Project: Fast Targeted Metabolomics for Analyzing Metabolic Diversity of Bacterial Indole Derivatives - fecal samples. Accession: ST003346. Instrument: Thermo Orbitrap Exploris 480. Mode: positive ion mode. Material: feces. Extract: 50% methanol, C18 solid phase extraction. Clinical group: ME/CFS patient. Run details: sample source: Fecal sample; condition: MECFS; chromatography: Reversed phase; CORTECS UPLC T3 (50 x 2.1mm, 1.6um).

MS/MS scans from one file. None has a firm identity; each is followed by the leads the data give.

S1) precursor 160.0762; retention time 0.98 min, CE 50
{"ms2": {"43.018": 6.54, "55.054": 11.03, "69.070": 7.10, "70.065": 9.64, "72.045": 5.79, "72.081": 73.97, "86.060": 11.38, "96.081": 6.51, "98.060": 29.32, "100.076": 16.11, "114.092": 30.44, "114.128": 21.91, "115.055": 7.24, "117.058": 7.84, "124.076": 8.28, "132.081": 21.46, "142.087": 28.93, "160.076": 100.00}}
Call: C10H10NO+; most likely C10H9NO as [M+H]+. No structure assigned.

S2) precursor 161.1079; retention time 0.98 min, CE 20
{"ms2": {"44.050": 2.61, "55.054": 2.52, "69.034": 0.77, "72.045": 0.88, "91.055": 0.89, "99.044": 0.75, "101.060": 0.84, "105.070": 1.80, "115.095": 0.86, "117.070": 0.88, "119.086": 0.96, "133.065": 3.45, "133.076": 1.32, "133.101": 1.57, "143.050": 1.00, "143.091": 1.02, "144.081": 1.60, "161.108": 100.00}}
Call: C10H13N2+; most likely C10H12N2 as [M+H]+. No structure assigned.

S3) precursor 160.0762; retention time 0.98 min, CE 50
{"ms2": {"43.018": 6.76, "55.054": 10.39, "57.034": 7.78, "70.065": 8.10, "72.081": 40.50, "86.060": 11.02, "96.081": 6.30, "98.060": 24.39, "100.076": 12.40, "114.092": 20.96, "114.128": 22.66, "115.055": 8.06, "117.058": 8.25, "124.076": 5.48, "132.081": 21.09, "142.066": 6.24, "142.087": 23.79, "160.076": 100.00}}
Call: C10H10NO+; most likely C10H9NO as [M+H]+. No structure assigned.

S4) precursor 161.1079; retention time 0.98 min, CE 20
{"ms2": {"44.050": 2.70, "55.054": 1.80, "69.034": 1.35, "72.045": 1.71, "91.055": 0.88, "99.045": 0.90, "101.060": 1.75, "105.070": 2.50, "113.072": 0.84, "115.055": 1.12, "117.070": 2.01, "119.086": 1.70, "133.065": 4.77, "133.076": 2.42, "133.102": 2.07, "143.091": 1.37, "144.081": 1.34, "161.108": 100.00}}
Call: C10H13N2+; most likely C10H12N2 as [M+H]+. No structure assigned.

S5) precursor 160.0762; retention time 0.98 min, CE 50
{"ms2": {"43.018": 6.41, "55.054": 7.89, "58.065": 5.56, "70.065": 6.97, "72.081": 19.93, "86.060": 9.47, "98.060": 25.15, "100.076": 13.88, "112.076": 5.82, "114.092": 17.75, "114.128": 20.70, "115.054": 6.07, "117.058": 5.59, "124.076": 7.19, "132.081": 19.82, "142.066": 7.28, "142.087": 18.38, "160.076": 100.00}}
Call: C10H10NO+; most likely C10H9NO as [M+H]+. No structure assigned.

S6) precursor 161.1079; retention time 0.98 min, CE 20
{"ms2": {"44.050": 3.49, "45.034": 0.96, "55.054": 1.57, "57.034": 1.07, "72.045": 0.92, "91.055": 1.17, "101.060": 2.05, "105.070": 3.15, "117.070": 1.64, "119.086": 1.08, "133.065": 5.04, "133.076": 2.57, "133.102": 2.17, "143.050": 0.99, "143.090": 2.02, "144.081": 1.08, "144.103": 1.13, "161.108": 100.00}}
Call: C10H13N2+; most likely C10H12N2 as [M+H]+. No structure assigned.

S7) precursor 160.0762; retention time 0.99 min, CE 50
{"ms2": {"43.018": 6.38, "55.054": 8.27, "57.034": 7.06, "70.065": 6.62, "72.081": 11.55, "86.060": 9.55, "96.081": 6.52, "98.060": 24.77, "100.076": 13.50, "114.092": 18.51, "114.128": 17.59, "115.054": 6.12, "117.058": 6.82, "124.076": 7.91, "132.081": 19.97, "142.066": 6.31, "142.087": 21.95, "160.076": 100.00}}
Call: C10H10NO+; most likely C10H9NO as [M+H]+. No structure assigned.

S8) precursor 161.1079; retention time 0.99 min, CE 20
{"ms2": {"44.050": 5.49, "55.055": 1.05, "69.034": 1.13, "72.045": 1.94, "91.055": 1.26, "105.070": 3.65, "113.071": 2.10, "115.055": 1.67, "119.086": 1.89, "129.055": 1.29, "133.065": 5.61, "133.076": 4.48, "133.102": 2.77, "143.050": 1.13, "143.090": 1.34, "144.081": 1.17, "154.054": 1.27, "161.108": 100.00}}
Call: C10H13N2+; most likely C10H12N2 as [M+H]+. No structure assigned.

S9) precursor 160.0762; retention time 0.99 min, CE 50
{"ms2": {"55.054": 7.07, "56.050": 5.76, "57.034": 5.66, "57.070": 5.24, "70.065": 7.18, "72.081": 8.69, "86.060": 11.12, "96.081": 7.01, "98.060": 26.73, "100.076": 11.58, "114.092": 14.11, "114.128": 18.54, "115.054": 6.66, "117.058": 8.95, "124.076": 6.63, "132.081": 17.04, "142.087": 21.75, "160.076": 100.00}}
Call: C10H10NO+; most likely C10H9NO as [M+H]+. No structure assigned.

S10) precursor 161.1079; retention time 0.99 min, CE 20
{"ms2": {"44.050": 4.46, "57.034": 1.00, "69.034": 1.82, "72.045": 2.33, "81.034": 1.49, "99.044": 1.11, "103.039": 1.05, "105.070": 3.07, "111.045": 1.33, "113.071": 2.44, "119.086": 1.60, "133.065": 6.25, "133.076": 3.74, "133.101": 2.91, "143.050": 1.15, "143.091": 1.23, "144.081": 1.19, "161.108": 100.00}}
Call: C10H13N2+; most likely C10H12N2 as [M+H]+. No structure assigned.

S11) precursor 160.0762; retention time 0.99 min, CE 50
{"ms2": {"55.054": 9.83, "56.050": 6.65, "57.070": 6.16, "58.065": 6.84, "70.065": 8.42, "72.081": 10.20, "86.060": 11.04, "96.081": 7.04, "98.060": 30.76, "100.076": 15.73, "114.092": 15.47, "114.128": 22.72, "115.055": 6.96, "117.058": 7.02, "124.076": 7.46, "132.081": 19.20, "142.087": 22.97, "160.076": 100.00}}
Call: C10H10NO+; most likely C10H9NO as [M+H]+. No structure assigned.

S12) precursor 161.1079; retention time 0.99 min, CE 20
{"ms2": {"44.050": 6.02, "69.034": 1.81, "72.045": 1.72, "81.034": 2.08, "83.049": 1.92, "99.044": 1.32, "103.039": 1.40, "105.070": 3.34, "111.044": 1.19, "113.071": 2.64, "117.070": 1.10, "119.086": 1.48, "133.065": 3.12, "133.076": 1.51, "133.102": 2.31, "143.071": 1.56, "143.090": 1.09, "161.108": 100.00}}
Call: Best ion formula, uncertain: C10H13N2+.

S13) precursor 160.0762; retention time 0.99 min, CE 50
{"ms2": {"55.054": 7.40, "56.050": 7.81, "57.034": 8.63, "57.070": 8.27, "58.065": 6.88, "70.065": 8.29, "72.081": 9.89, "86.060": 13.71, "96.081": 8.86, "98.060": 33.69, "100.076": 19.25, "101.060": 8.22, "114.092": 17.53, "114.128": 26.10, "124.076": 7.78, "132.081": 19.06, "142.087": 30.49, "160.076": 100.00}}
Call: C10H10NO+; most likely C10H9NO as [M+H]+. No structure assigned.

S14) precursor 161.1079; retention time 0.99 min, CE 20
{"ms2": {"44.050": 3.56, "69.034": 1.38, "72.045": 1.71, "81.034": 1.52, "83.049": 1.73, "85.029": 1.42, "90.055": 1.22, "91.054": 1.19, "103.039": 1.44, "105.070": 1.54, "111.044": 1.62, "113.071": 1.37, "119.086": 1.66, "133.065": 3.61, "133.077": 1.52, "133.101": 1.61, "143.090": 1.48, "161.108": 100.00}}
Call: C10H13N2+; most likely C10H12N2 as [M+H]+. No structure assigned.

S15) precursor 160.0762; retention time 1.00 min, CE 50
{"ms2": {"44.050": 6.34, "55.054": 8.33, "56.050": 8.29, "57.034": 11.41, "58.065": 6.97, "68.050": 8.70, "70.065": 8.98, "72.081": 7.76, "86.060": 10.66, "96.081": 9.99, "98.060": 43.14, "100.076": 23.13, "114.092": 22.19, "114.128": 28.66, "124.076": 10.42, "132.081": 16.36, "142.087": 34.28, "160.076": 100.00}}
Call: C10H10NO+; most likely C10H9NO as [M+H]+. No structure assigned.

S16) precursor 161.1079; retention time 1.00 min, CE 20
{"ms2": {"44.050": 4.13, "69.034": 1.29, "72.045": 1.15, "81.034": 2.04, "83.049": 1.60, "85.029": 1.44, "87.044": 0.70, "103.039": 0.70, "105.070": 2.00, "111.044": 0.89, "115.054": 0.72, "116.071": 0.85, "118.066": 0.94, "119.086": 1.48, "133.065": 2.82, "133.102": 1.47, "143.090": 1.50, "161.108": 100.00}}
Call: C10H13N2+; most likely C10H12N2 as [M+H]+. No structure assigned.

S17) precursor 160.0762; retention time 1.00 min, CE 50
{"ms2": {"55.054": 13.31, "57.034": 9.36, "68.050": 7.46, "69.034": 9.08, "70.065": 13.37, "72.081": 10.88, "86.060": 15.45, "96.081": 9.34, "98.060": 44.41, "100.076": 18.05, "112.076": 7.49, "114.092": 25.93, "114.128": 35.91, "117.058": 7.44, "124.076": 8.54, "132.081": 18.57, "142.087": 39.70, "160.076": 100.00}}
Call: C10H10NO+; most likely C10H9NO as [M+H]+. No structure assigned.

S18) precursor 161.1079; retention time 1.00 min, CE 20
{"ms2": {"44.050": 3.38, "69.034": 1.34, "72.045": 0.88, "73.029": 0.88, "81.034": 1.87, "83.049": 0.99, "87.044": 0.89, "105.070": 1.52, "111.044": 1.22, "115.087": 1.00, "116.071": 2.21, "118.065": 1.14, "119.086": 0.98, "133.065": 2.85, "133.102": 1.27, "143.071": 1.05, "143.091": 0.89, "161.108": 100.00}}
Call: C10H13N2+; most likely C10H12N2 as [M+H]+. No structure assigned.

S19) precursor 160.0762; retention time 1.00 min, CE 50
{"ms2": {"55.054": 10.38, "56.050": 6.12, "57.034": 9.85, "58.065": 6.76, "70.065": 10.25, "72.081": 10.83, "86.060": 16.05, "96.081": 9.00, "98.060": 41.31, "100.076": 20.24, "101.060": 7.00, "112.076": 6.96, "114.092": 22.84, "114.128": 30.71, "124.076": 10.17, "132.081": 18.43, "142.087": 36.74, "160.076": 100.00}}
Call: C10H10NO+; most likely C10H9NO as [M+H]+. No structure assigned.

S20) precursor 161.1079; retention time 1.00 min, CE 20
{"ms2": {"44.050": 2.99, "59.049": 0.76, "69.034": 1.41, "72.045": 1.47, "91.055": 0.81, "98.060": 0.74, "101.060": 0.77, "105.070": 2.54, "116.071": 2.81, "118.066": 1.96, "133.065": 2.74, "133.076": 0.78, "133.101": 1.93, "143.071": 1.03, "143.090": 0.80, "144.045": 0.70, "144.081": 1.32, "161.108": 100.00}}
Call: C10H13N2+; most likely C10H12N2 as [M+H]+. No structure assigned.

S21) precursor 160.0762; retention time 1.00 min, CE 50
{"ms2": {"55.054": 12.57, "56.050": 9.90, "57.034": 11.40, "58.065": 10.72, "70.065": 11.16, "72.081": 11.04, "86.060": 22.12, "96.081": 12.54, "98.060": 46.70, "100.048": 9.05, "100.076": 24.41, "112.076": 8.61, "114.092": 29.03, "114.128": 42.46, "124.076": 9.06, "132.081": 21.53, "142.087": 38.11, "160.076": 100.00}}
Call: C10H10NO+; most likely C10H9NO as [M+H]+. No structure assigned.

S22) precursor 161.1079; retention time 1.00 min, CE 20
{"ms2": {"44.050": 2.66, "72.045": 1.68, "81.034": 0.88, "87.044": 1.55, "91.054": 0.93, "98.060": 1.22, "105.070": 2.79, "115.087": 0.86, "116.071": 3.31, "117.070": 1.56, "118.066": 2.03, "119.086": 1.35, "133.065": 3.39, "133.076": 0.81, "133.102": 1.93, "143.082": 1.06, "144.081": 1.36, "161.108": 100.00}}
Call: C10H13N2+; most likely C10H12N2 as [M+H]+. No structure assigned.

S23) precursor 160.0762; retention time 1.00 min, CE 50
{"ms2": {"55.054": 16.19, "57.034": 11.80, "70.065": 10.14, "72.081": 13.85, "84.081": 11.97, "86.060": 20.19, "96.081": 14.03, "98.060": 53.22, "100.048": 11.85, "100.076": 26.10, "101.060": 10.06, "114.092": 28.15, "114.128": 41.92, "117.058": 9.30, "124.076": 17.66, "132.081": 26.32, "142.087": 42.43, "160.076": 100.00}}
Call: C10H10NO+; most likely C10H9NO as [M+H]+. No structure assigned.

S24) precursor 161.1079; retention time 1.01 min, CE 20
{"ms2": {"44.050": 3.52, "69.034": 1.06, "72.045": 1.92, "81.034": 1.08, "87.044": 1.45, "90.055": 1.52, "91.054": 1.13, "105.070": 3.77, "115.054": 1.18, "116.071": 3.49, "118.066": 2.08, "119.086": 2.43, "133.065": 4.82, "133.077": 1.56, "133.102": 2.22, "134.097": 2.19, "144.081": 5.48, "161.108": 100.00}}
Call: C10H13N2+; most likely C10H12N2 as [M+H]+. No structure assigned.

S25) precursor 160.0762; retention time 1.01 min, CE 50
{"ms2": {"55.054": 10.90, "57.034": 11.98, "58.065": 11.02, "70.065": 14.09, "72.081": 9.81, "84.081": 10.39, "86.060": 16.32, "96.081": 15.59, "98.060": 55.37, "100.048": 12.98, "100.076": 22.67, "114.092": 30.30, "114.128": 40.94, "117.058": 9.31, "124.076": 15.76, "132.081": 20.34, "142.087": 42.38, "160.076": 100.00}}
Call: C10H10NO+; most likely C10H9NO as [M+H]+. No structure assigned.
